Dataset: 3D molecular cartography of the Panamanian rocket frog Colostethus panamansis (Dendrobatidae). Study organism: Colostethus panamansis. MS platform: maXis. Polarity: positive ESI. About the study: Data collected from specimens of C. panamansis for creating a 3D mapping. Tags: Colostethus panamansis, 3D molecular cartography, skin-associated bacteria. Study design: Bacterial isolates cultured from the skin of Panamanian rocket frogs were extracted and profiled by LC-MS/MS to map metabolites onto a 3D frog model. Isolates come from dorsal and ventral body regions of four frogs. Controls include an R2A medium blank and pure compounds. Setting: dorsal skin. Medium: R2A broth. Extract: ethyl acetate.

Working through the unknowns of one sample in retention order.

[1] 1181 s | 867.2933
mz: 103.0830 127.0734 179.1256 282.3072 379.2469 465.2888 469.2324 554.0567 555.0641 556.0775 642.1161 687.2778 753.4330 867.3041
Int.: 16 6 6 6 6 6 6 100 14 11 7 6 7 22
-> No annotation.

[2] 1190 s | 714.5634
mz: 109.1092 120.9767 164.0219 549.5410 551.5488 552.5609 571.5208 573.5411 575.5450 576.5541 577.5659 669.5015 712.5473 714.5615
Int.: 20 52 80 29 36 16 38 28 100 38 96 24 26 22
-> Mass differences fit C2H7N to 669.5015, C2H8NO4P to 573.5411.

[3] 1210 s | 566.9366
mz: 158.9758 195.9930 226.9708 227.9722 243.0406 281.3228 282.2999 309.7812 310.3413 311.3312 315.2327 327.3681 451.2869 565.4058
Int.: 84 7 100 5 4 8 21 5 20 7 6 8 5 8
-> Likely inorganic or metal-containing ion. Estimated probability 0.80.

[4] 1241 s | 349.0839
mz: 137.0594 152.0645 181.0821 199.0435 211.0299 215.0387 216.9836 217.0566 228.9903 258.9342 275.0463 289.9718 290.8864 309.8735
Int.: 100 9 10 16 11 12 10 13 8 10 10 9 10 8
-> Tentative formulas, best first: C16H17N2O5S+ (74% of fragment height).
